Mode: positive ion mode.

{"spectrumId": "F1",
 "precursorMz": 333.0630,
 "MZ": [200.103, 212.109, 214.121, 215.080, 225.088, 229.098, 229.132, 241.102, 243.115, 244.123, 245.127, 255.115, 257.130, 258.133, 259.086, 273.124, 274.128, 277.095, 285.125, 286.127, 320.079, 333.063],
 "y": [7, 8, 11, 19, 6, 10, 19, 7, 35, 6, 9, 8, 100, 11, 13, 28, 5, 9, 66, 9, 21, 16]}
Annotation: Composition C12H14N4NaO4S+; not identified further. Another ion of the same compound would help confirm this. Much of the strong signal is not assigned to this ion. RT 3.9 min.

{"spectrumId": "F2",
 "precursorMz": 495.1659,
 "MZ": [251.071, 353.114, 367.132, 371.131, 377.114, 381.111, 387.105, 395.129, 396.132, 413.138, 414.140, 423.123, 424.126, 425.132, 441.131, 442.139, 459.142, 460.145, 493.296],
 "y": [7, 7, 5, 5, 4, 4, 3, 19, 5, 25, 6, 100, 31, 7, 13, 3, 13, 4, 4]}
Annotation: Best ion formula, uncertain: C27H27O9+. Another ion of the same compound would help confirm this. (p = 0.70). RT 3.9 min.
Annotated peaks: 251.071 C16H11O3+; 367.132 C25H19O3+; 381.111 C25H17O4+; 395.129 C26H19O4+; 413.138 C26H21O5+; 423.123 C27H19O5+; 459.142 C27H23O7+

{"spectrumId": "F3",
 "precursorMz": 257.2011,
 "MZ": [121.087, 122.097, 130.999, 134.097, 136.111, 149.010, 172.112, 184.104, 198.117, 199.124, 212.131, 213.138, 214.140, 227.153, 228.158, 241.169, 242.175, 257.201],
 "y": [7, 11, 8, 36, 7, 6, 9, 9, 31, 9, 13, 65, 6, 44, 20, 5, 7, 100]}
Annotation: By mass alone: 172.112 C12H14N+, 134.097 C9H12N+, 122.097 C8H12N+. No formula scored well. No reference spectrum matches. RT 5.1 min.

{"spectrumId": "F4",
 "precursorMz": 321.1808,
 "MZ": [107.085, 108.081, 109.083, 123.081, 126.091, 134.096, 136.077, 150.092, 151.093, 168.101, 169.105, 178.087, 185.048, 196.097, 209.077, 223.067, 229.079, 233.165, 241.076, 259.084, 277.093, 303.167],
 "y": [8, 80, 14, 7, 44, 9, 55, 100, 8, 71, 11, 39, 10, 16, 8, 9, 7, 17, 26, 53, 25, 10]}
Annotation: Ion C17H25N2O4+, likely [M+H]+ of C17H24N2O4; structure open. A better scan would help confirm this. (p = 0.73). RT 4.0 min.
Annotated peaks: 108.081 C7H10N+; 123.081 C8H11O+; 126.091 C7H12NO+; 134.096 C9H12N+; 136.077 C8H10NO+; 150.092 C9H12NO+; 168.101 C9H14NO2+; 196.097 C10H14NO3+; 233.165 C14H21N2O+

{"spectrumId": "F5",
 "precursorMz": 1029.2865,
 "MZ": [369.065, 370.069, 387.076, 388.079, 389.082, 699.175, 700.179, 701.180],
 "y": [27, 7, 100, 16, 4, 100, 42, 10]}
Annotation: Best ion formula, uncertain: C46H54NaO25+. Another ion of the same compound would help confirm this. (p = 0.72). RT 3.7 min.
Annotated peaks: 369.065 C10H18NaO13+

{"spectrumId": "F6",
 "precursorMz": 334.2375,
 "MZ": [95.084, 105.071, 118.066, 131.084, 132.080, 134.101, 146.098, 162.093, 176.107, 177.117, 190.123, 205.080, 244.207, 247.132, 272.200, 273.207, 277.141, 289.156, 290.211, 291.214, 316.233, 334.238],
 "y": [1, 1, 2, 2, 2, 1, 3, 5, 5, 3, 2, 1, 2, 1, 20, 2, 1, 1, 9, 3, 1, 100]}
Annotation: Ion C20H32NO3+, likely [M+H]+ of C20H31NO3; structure open. (p = 0.83). RT 4.2 min.
Annotated peaks: 105.071 C8H9+; 118.066 C8H8N+; 132.080 C9H10N+; 176.107 C11H14NO+; 190.123 C12H16NO+; 244.207 C17H26N+; 247.132 C15H19O3+; 272.200 C18H26NO+; 290.211 C18H28NO2+; 334.238 C20H32NO3+ precursor

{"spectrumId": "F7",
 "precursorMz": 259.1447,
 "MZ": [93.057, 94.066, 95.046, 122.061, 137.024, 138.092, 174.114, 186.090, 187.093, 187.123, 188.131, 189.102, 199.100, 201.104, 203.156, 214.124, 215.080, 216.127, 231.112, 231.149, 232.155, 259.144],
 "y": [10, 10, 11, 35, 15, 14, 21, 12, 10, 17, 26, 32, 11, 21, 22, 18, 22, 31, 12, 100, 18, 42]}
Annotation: Best ion formula, uncertain: C15H19N2O2+. A better scan would help confirm this. (p = 0.77). RT 4.6 min.
Annotated peaks: 122.061 C7H8NO+; 138.092 C8H12NO+; 174.114 C11H14N2+•; 187.123 C12H15N2+; 188.131 C12H16N2+•; 189.102 C11H13N2O+; 199.100 C13H13NO+•; 216.127 C13H16N2O+•; 231.112 C13H15N2O2+; 231.149 C14H19N2O+; 259.144 C15H19N2O2+ precursor

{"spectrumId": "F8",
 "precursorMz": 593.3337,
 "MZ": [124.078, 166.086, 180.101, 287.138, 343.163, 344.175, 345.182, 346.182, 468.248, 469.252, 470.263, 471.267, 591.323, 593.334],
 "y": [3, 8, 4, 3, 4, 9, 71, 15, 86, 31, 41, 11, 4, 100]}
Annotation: [M+H]+ of C33H44N4O6; best candidate, uncertain: Urobilinogen, CCC1=C(C)C(Cc2[nH]c(Cc3[nH]c(CC4NC(=O)C(C)=C4CC)c(C)c3CCC(=O)O)c(CCC(=O)O)c2C)NC1=O. Likely class: Tetrapyrroles and derivatives. (p = 0.59). RT 4.1 min.
Candidates for C33H44N4O6 [M+H]+, with the chance of each: Urobilinogen, CCC1=C(C)C(Cc2[nH]c(Cc3[nH]c(CC4NC(=O)C(C)=C4CC)c(C)c3CCC(=O)O)c(CCC(=O)O)c2C)NC1=O 59%; CCC=C(C)C(Cc1[nH]c(C=C2N=C(CC3NC(=O)C(C)=C3CC)C(C)=C2CCC(=O)O)c(CCC(=O)O)c1C)NC=O 4%; CCC1=C(C)C(Cc2[nH]c(Cc3[nH]c(CC4NC(=O)C(CC)=C4C)c(C)c3CCC(=O)O)c(CCC(=O)O)c2C)NC1=O 4%; not listed 33%
Annotated peaks: 166.086 C9H12NO2+; 343.163 C14H23N4O6+; 344.175 C22H22N3O+; 345.182 C19H25N2O4+; 468.248 C26H34N3O5+; 470.263 C26H36N3O5+; 593.334 C33H45N4O6+ precursor

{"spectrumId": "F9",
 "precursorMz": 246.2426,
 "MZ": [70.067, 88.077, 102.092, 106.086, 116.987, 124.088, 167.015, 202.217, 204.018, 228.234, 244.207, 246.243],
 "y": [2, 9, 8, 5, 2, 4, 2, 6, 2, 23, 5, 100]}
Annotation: Composition C14H32NO2+; not identified further. A better scan would help confirm this. RT 4.5 min.

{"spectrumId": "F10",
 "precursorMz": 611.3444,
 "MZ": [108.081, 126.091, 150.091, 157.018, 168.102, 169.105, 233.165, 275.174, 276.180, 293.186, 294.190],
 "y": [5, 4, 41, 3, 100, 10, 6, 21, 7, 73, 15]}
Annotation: Best ion formula, uncertain: C33H47N4O7+. Likely class: Tetrapyrroles and derivatives. A better scan would help confirm this. (p = 0.83). RT 4.7 min.
Annotated peaks: 108.081 C7H10N+; 150.091 C9H12NO+; 168.102 C9H14NO2+; 233.165 C14H21N2O+; 293.186 C16H25N2O3+

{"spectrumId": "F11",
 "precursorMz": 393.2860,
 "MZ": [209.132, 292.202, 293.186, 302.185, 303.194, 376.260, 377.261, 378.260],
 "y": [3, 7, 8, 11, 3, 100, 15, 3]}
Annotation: [M+NH4]+ of C21H33N3O3; best candidate, uncertain: CC(C)(C)C(=O)Nc1cc(NC(=O)C(C)(C)C)cc(NC(=O)C(C)(C)C)c1. Likely class: Benzene and substituted derivatives. (p = 0.66). RT 5.5 min.
Candidates for C21H33N3O3 [M+NH4]+, with the chance of each: CC(C)(C)C(=O)Nc1cc(NC(=O)C(C)(C)C)cc(NC(=O)C(C)(C)C)c1 66%; N-[3,5-bis(2-methylbutanoylamino)phenyl]-2-methylbutanamide, CCC(C)C(=O)Nc1cc(NC(=O)C(C)CC)cc(NC(=O)C(C)CC)c1 5%; not listed 29%
Annotated peaks: 292.202 C16H26N3O2+; 293.186 C16H25N2O3+; 376.260 C21H34N3O3+

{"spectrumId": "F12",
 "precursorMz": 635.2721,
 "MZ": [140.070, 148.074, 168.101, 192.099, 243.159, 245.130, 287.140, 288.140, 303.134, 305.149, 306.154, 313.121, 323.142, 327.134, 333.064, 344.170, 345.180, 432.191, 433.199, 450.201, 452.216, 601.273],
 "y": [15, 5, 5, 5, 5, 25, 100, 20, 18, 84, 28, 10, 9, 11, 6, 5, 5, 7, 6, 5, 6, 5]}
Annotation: Ion C33H39N4O9+, likely [M+H]+ of C33H38N4O9; structure open. (p = 0.73). RT 4.0 min.
Annotated peaks: 140.070 C7H10NO2+; 192.099 C6H14N3O4+; 243.159 C13H23O4+; 245.130 C14H17N2O2+; 287.140 C16H19N2O3+; 288.140 C8H22N3O8+; 303.134 C16H19N2O4+; 305.149 C16H21N2O4+; 327.134 C18H19N2O4+; 344.170 C16H26NO7+; 345.180 C19H25N2O4+; 432.191 C25H26N3O4+; 433.199 C22H29N2O7+

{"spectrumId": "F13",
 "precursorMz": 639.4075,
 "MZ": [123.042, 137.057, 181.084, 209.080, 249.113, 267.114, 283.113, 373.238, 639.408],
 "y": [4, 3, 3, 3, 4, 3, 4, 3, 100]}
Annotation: [M+Na]+ of C33H60O10; best candidate, uncertain: Nonoxynol-9, CCCCCCCCCc1ccc(OCCOCCOCCOCCOCCOCCOCCOCCOCCO)cc1. (p = 0.56). RT 6.9 min.
Candidates for C33H60O10 [M+Na]+, with the chance of each: Nonoxynol-9, CCCCCCCCCc1ccc(OCCOCCOCCOCCOCCOCCOCCOCCOCCO)cc1 56%; not listed 44%
Annotated peaks: 137.057 C6H10NaO2+; 181.084 C8H14NaO3+; 249.113 C14H17O4+; 639.408 C33H60NaO10+ precursor

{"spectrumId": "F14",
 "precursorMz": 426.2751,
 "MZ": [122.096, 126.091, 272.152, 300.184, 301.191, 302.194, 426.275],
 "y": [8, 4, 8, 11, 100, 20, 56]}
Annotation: Best ion formula, uncertain: C25H36N3O3+. (p = 0.69). RT 4.4 min.
Annotated peaks: 122.096 C8H12N+; 300.184 C18H24N2O2+•; 301.191 C18H25N2O2+; 426.275 C25H36N3O3+ precursor

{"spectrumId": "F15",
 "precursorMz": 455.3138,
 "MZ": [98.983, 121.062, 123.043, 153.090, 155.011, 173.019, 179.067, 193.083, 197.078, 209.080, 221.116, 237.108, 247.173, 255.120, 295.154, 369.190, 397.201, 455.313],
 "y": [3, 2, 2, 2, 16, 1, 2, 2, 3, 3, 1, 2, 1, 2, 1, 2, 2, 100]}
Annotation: Best ion formula, uncertain: C27H44NaO4+. A better scan would help confirm this. (p = 0.72). RT 6.5 min.
Candidates for C27H44O4 [M+Na]+, with the chance of each: Calcitetrol, C=C1C(=CC=C2CCCC3(C)C2CCC3C(C)CCC(O)C(C)(C)O)CC(O)CC1O 14%; not listed 86%
Annotated peaks: 121.062 C6H10NaO+; 179.067 C8H12NaO3+; 193.083 C9H14NaO3+; 209.080 C9H14NaO4+; 221.116 C11H18NaO3+; 455.313 C27H44NaO4+ precursor

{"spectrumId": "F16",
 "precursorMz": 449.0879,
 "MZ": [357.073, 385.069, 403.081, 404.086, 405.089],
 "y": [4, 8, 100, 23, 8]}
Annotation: Best ion formula, uncertain: C24H17O9+. A better scan would help confirm this. (p = 0.68). RT 3.8 min.
Annotated peaks: 403.081 C23H15O7+

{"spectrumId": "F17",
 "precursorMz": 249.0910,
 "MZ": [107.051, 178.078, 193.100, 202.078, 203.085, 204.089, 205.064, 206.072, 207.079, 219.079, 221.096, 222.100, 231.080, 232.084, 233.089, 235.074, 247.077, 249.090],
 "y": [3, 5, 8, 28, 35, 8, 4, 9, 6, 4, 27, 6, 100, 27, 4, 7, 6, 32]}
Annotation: Ion C17H13O2+, likely [M+H]+ of C17H12O2; structure open. (p = 0.86). RT 3.6 min.
Candidates for C17H12O2 [M+H]+, with the chance of each: 3,3'-spirobi[indene]-4,4'-diol, Oc1cccc2c1C1(C=C2)C=Cc2cccc(O)c21 8%; 10,12-dihydrobenzo[b]xanthen-9-one, O=C1C=Cc2cc3c(cc2C1)Cc1ccccc1O3 6%; not listed 86%
Annotated peaks: 193.100 C15H13+; 202.078 C16H10+•; 203.085 C16H11+; 221.096 C16H13O+; 231.080 C17H11O+; 249.090 C17H13O2+ precursor

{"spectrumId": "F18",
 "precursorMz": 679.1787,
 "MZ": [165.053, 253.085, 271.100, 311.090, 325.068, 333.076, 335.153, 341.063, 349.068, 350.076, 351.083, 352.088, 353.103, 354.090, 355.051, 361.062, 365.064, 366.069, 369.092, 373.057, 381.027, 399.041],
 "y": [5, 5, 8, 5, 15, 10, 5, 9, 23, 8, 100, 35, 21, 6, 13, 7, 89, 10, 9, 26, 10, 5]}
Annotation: Best ion formula, uncertain: C36H32NaO12+. (p = 0.72). RT 3.5 min.
Annotated peaks: 165.053 C7H10NaO3+; 253.085 C14H14NaO3+; 311.090 C16H16NaO5+; 325.068 C16H14NaO6+; 333.076 C20H13O5+; 341.063 C16H14NaO7+; 349.068 C18H14NaO6+; 351.083 C18H16NaO6+; 353.103 C20H17O6+; 365.064 C18H14NaO7+; 373.057 C18H13O9+

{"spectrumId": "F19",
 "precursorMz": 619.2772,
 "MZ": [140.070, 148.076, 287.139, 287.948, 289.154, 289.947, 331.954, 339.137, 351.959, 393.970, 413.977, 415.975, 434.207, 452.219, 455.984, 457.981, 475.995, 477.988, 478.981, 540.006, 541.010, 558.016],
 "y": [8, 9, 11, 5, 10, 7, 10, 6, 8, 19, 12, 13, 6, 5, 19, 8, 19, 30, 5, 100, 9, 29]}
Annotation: Best ion formula, uncertain: C33H39N4O8+. A better scan would help confirm this. Much of the strong signal is not assigned to this ion. RT 4.1 min.

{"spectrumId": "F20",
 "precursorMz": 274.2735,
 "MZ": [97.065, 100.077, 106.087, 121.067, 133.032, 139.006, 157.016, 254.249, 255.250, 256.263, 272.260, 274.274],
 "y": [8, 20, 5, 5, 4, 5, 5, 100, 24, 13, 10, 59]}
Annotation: Composition C16H36NO2+; not identified further. RT 5.3 min.

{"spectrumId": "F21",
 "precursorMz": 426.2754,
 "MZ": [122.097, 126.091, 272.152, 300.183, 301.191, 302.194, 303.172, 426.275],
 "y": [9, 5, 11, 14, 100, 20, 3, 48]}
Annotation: Best ion formula, uncertain: C25H36N3O3+. (p = 0.69). RT 4.4 min.
Annotated peaks: 122.097 C8H12N+; 126.091 C7H12NO+; 272.152 C16H20N2O2+•; 300.183 C18H24N2O2+•; 301.191 C18H25N2O2+; 426.275 C25H36N3O3+ precursor

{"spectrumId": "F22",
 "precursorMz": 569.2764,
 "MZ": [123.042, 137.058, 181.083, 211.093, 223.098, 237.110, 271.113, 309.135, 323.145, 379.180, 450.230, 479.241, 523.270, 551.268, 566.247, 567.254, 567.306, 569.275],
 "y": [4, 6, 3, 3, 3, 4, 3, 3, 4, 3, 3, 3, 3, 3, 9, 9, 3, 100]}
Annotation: Best ion formula, uncertain: C33H37N4O5+. A better scan would help confirm this. (p = 0.74). RT 6.9 min.
Candidates for C33H36N4O5 [M+H]+, with the chance of each: C=CC1C2=Cc3[nH]c(c(CCC(=O)O)c3C)C=c3[nH]c(c(C)c3CCC(=O)O)=Cc3[nH]c(c(=CO)c3C)=CC(=C1C)N2 18%; CCC1(C)C(=O)c2cc3[nH]c(cc4nc(c5c6[nH]c(cc1n2)c(C)c6C(=O)C5)C(CCC(=O)OC)C4C)c(C)c3CO 3%; not listed 79%
Annotated peaks: 137.058 C6H7N3O+•; 181.083 C5H13N2O5+; 223.098 C13H11N4+; 271.113 C20H15O+; 309.135 C17H17N4O2+; 323.145 C24H19O+; 379.180 C26H23N2O+; 450.230 C27H32NO5+; 479.241 C27H33N3O5+•; 523.270 C32H35N4O3+; 551.268 C33H35N4O4+; 569.275 C33H37N4O5+ precursor

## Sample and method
Source: Ceratotherium simum simum
Mass spectrometer: maXis
Study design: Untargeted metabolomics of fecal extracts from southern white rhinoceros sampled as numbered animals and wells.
Material: feces
Method: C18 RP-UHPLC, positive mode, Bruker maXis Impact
Extract: methanol
Title: SD Zoo - TheWilds - Maxis
